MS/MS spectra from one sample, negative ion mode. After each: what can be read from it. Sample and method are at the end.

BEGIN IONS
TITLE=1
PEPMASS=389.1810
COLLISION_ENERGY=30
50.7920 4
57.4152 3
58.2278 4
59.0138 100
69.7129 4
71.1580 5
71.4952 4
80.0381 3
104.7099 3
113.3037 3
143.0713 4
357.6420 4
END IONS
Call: Tentative composition C18H29O9-. Confidence 0.74. The spectrum may be mixed. RT 15.8 min.
Fragment ions: 143.0713 C7H11O3- | 59.0138 C2H3O2-

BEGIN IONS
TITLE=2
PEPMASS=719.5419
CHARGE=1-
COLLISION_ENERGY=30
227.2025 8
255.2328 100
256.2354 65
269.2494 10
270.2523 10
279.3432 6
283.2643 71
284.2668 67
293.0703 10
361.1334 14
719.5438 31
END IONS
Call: Probably PC 31:0, C39H78NO8P, as [M-H]-. The selected precursor is its M+1 isotope peak. Confidence 0.88. RT 15.8 min.

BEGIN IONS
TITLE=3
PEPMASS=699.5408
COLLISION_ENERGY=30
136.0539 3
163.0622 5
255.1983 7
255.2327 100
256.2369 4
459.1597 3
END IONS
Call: Tentative composition C40H75O9-. A better scan would help confirm this. Confidence 0.85. RT 15.8 min.
Fragment ions: 255.2327 C16H31O2-

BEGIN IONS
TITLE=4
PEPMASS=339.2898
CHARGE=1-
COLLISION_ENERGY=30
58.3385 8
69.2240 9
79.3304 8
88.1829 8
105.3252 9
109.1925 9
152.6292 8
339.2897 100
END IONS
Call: Tentative composition C21H39O3-. A better scan would help confirm this. RT 15.8 min.

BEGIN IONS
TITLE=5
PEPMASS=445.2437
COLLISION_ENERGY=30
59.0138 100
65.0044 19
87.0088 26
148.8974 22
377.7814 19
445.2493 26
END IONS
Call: Tentative composition C22H37O9-. A better scan would help confirm this. Confidence 0.89. RT 15.8 min.
Fragment ions: 445.2493 C22H37O9- precursor | 87.0088 C3H3O3- | 59.0138 C2H3O2-

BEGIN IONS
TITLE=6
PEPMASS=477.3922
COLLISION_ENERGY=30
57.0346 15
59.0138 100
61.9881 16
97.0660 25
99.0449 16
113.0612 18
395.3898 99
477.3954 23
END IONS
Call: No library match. Formula: undetermined. The spectrum may be mixed. RT 15.8 min.

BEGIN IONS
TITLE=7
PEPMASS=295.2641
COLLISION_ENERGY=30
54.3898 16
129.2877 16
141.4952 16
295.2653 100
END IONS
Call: The ion is C19H35O2-. Possibly formed in the source. RT 15.8 min.

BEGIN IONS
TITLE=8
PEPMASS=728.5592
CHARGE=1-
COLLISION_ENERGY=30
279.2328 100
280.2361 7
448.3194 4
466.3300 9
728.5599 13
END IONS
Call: Tentatively the lipid PE O-36:2 (C41H80NO7P, [M-H]-). Confidence 0.50. RT 15.8 min.
Fragment ions: 728.5599 C41H79NO7P- precursor | 466.3300 C23H49NO6P- | 448.3194 C23H47NO5P- | 279.2328 C18H31O2-

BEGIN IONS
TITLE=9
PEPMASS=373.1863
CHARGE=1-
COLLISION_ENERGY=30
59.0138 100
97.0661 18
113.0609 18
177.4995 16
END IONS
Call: The ion is C18H29O8-. Confidence 0.99. RT 15.8 min.
Fragment ions: 113.0609 C6H9O2- | 97.0661 C6H9O- | 59.0138 C2H3O2-

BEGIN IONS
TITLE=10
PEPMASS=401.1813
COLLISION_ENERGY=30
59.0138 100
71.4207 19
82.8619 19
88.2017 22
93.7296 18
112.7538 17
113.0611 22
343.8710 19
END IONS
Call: Tentative composition C19H29O9-. Confidence 0.85. The spectrum may be mixed. RT 15.8 min.
Fragment ions: 113.0611 C6H9O2- | 59.0138 C2H3O2-

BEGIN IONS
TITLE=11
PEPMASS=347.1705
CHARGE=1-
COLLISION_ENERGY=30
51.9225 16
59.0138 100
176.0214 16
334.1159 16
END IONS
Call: Tentative composition C16H27O8-. Confidence 0.83. RT 15.8 min.
Fragment ions: 59.0138 C2H3O2-

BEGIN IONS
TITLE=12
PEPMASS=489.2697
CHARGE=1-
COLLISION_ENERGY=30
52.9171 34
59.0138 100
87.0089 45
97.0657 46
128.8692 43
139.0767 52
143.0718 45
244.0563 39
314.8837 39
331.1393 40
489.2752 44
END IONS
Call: Tentative composition C24H41O10-. Another ion of the same compound would help confirm this. Confidence 0.55. The spectrum may be mixed. RT 15.8 min.
Fragment ions: 489.2752 C24H41O10- precursor | 331.1393 C15H23O8- | 143.0718 C7H11O3- | 139.0767 C8H11O2- | 97.0657 C6H9O- | 87.0089 C3H3O3- | 59.0138 C2H3O2-

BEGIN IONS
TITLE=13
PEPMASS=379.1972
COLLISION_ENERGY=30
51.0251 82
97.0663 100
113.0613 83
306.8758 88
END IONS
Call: Tentative composition C17H31O9-. A better scan would help confirm this. Confidence 0.83. RT 15.8 min.
Fragment ions: 113.0613 C6H9O2- | 97.0663 C6H9O-

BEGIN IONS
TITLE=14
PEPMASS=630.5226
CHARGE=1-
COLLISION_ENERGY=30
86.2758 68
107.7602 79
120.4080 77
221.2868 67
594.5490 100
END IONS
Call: The ion is C37H73ClNO4-. Another ion of the same compound would help confirm this. Some main peaks are unassigned, so the spectrum may be mixed. RT 15.8 min.

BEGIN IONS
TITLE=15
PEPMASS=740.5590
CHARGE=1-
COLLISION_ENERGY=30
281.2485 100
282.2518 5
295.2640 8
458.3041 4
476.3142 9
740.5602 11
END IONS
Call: Tentative composition C42H79NO7P-. RT 15.8 min.
Fragment ions: 740.5602 C42H79NO7P- precursor | 476.3142 C24H47NO6P- | 458.3041 C24H45NO5P- | 295.2640 C19H35O2- | 281.2485 C18H33O2-

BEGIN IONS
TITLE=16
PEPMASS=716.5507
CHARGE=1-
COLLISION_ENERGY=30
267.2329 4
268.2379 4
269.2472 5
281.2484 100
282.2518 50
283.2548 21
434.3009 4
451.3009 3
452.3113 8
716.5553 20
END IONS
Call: Tentative composition C40H77NO7P-. RT 15.8 min.

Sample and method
Organism: Caenorhabditis elegans
Mass spectrometer: Thermo Orbitrap ID-X Tribrid
Preparation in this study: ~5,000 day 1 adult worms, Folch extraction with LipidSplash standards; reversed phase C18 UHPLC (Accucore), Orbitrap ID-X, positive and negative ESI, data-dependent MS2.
Sample metadata: genotype: osm-8(dr170) ptr-23(dr180) double mutant; medium: NGM plates with OP50, 51 mM NaCl; method: negative mode lipidomics, C18; time: day 1 adult; material: whole worms (day 1 adults)
Study: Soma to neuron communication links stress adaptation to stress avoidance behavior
